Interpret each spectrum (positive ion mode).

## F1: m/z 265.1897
- High (above 30% of base peak): 93.0663 [C2H9N2O2+ loss of C13H16], 107.0841 [C8H11+ loss of C7H14N2O2], 115.0760 [C6H11O2+ loss of C9H14N2], 145.1003 [C11H13+ loss of C4H12N2O2], 159.8817, 179.0663, 188.1488, 222.0681, 222.1858 [C14H24NO+ loss of HNCO], 265.1884 [C15H25N2O2+ (precursor)]
Result: Composition C15H25N2O2+; not identified further. This scan alone may not settle the call. Estimated probability 0.96. It comes off at 242 s.

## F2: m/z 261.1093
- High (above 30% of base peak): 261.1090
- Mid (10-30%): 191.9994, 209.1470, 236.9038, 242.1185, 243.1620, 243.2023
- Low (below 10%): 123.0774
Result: Ion formula probably C13H18NaO4+. This ion alone may not settle the call. It comes off at 243 s.

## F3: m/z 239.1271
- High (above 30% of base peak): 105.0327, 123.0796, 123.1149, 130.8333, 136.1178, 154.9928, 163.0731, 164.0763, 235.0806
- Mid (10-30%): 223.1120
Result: Composition C13H19O4+; not identified further. This scan alone may not settle the call. Much of the strong signal is not assigned to this ion. It comes off at 246 s.

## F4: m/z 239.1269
- High (above 30% of base peak): 105.0319, 163.0753 [C10H11O2+ loss of C3H8O2]
- Mid (10-30%): 117.0895 [C6H13O2+ loss of C7H6O2], 239.1303 [C13H19O4+ (precursor)]
- Low (below 10%): 105.0551 [C4H9O3+ loss of C9H10O], 137.0169, 200.1045, 220.1731, 223.1268, 233.0701
Result: Ion C13H19O4+, likely [M+H]+ of C13H18O4; structure open. This scan alone may not settle the call. Estimated probability 0.93. It comes off at 252 s.
Candidates for C13H18O4 [M+H]+, with the chance of each: 1-(2-hydroxypropoxy)propan-2-yl benzoate, CC(O)COCC(C)OC(=O)c1ccccc1, p=17%; 1-(1-hydroxypropan-2-yloxy)propan-2-yl benzoate, CC(CO)OCC(C)OC(=O)c1ccccc1, p=8%; 2-(2-hydroxypropoxy)propyl benzoate, CC(O)COC(C)COC(=O)c1ccccc1, p=8%; 3-(3-hydroxypropoxy)propyl benzoate, O=C(OCCCOCCCO)c1ccccc1, p=5%; 2-(1-hydroxypropan-2-yloxy)propyl benzoate, CC(CO)OC(C)COC(=O)c1ccccc1, p=4%; something else, p=58%

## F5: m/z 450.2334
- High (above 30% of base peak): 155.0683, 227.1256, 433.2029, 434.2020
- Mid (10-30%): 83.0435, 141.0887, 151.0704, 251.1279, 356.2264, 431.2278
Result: Ion formula probably C20H36NO10+. This scan alone may not settle the call. Much of the strong signal is not assigned to this ion. It comes off at 253 s.

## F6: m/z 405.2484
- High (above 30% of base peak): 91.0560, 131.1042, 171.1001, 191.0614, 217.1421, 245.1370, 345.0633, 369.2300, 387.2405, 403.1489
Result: Ion formula probably C21H35F2O5+. This scan alone may not settle the call. Much of the strong signal is not assigned to this ion. It comes off at 254 s.

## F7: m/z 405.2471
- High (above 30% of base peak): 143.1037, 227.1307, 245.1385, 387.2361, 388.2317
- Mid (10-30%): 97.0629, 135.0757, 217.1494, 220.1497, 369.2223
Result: Precursor loses H2O to 387.2361. It comes off at 257 s.

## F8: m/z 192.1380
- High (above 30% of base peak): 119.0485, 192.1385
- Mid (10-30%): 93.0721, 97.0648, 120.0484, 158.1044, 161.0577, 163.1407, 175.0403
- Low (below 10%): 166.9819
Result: Ion formula probably C12H18NO+. It comes off at 261 s.

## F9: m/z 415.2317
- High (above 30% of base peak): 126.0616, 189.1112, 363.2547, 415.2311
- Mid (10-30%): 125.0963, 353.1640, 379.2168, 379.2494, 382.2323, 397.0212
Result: Ion formula probably C21H35O8+. This ion alone may not settle the call. Much of the strong signal is not assigned to this ion. It comes off at 264 s.

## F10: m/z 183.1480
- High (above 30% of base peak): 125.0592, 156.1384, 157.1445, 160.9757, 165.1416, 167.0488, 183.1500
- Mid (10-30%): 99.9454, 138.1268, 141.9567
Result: Composition C10H19N2O+; not identified further. This scan alone may not settle the call. It comes off at 264 s.

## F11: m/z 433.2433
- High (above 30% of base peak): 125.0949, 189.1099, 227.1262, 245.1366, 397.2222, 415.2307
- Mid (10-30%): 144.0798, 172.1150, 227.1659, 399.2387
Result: Composition C21H37O9+; not identified further. This scan alone may not settle the call. Much of the strong signal is not assigned to this ion. It comes off at 265 s.

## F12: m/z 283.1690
- High (above 30% of base peak): 107.0479 [C7H7O+ loss of C12H16O], 283.1685 [C19H23O2+ (precursor)]
- Mid (10-30%): 108.0502, 189.1272 [C13H17O+ loss of C6H6O], 213.0753
- Low (below 10%): 153.0586, 190.1364, 221.0739, 243.1373 [C16H19O2+ loss of C3H4], 254.7957
Result: Ion formula probably C19H23O2+. This scan alone may not settle the call. Estimated probability 0.89. It comes off at 267 s.

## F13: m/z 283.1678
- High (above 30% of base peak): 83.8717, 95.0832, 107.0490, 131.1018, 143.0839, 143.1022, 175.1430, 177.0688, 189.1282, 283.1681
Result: Ion formula probably C19H23O2+. This scan alone may not settle the call. Much of the strong signal is not assigned to this ion. It comes off at 271 s.

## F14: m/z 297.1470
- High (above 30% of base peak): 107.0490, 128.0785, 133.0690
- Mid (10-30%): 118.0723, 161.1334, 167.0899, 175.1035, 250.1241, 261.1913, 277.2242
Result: Ion formula probably C19H21O3+. This scan alone may not settle the call. Much of the strong signal is not assigned to this ion. It comes off at 271 s.

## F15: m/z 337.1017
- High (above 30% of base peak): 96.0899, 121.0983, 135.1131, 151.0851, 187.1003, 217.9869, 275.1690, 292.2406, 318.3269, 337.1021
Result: Ion formula probably C18H18NaO5+. This ion alone may not settle the call. Much of the strong signal is not assigned to this ion. It comes off at 277 s.

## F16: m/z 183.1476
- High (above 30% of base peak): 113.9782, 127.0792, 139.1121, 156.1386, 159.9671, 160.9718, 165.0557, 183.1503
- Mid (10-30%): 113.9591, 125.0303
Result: Ion formula probably C10H19N2O+. The call may need more than this one scan. It comes off at 278 s.

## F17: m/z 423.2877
- High (above 30% of base peak): 240.2323 [C15H30NO+ loss of C5H13NO4S], 423.2881 [C20H43N2O5S+ (precursor)]
- Mid (10-30%): 241.2356
- Low (below 10%): 125.0947 [C8H13O+], 148.1163 [C7H18NS+], 166.0737, 240.0596, 246.2780, 365.2729 [C19H41O4S+ loss of CH2N2O], 421.2827
Result: [M+H]+ of C20H42N2O5S; probably CCCCCCCCCCCC(=O)NCCC[N+](C)(C)CC(O)CS(=O)(=O)[O-] or a near isomer. Likely class: Fatty Acyls. This scan alone may not settle the call. Estimated probability 0.73. It comes off at 283 s.
Candidates for C20H42N2O5S [M+H]+, with the chance of each: CCCCCCCCCCCC(=O)NCCC[N+](C)(C)CC(O)CS(=O)(=O)[O-], p=73%; something else, p=27%

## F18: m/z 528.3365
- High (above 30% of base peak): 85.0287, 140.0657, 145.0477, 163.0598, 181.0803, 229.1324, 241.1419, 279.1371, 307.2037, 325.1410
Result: Ion formula probably C24H50NO11+. This scan alone may not settle the call. It comes off at 296 s.

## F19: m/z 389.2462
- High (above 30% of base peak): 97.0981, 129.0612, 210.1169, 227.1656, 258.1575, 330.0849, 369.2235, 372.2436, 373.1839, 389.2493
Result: Ranked ion formulas (unconfirmed): C19H37N2O4S+ (score 0.19, explains 52%). It comes off at 297 s.

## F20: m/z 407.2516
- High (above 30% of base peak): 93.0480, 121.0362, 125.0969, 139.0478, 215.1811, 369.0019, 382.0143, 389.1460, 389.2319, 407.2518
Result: Small ions: 125.0969 C8H13O+. It comes off at 303 s.

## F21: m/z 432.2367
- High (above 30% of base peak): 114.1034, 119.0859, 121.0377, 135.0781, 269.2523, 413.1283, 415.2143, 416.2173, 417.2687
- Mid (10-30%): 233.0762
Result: Composition C24H34NO6+; not identified further. This scan alone may not settle the call. Much of the strong signal is not assigned to this ion. It comes off at 324 s.

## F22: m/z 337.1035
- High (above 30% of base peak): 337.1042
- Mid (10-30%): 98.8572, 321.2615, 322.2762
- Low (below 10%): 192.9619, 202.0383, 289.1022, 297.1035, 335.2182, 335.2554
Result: Ion formula probably C18H18NaO5+. This ion alone may not settle the call. It comes off at 343 s.

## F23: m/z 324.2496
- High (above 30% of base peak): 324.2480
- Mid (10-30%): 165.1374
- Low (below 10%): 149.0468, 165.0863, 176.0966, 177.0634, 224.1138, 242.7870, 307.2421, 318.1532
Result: Ion formula probably C17H35NNaO3+. This ion alone may not settle the call. It comes off at 344 s.

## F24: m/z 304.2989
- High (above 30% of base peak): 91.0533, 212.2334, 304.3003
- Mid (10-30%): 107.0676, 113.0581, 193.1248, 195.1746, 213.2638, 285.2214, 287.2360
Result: Ion formula probably C21H38N+. It comes off at 355 s.

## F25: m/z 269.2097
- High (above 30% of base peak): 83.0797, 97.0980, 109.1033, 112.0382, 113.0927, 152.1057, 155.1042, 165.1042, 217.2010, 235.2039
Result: Composition C16H29O3+; not identified further. This scan alone may not settle the call. Much of the strong signal is not assigned to this ion. It comes off at 356 s.

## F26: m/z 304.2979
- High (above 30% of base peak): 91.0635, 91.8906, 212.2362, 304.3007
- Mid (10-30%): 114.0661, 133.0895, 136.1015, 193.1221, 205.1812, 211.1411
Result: Composition C21H38N+; not identified further. This scan alone may not settle the call. Much of the strong signal is not assigned to this ion. It comes off at 357 s.

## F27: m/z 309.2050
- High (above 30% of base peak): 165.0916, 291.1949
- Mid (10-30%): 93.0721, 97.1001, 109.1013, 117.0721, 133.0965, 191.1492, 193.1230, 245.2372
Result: Ion formula probably C18H29O4+. It comes off at 359 s.

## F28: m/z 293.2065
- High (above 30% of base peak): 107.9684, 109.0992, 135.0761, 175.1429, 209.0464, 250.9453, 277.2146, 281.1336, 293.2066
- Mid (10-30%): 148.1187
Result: Ion formula probably C16H30NaO3+. This ion alone may not settle the call. Much of the strong signal is not assigned to this ion. It comes off at 361 s.

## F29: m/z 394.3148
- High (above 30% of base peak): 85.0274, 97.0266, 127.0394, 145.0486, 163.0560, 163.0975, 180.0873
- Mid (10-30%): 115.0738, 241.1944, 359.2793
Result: Ion formula probably C20H44NO6+. Much of the strong signal is not assigned to this ion. It comes off at 364 s.

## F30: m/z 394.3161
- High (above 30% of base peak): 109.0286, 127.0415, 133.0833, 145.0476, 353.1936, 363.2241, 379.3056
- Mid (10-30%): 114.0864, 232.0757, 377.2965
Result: Ion formula probably C20H44NO6+. Much of the strong signal is not assigned to this ion. It comes off at 366 s.

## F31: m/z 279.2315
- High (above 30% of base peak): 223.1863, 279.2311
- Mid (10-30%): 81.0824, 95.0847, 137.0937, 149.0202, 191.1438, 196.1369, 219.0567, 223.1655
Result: Composition C18H31O2+; not identified further. This scan alone may not settle the call. Much of the strong signal is not assigned to this ion. It comes off at 368 s.

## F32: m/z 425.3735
- High (above 30% of base peak): 322.3095 [C21H40NO+ loss of C4H9NO2]
- Mid (10-30%): 323.3166, 425.3748 [C25H49N2O3+ (precursor)]
- Low (below 10%): 324.3127
Result: Tentatively CCCCCCCCC=CCCCCCCCC(=O)NCCC[N+](C)(C)CC(=O)[O-] or a related isomer (C25H48N2O3, [M+H]+). Estimated probability 0.65. It comes off at 369 s.
Candidates for C25H48N2O3 [M+H]+, with the chance of each: CCCCCCCCC=CCCCCCCCC(=O)NCCC[N+](C)(C)CC(=O)[O-], p=65%; something else, p=35%

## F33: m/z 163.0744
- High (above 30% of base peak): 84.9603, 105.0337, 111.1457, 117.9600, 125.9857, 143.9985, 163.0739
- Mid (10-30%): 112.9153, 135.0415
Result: Ion formula probably C10H11O2+. This scan alone may not settle the call. Much of the strong signal is not assigned to this ion. It comes off at 370 s.

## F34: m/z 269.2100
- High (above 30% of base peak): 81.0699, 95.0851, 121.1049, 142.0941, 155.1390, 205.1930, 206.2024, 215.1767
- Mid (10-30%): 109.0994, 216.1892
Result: Ion formula probably C16H29O3+. This scan alone may not settle the call. It comes off at 371 s.

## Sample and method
Source: Homo sapiens
Mass spectrometer: maXis
Study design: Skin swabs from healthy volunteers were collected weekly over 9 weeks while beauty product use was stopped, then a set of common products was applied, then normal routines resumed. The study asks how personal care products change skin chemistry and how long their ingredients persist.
Sample: treatment: personal products resumed; time: week 8; material: skin swab, Arm; method: C18 positive ESI, maXis Q-TOF; clinical group: healthy
Title: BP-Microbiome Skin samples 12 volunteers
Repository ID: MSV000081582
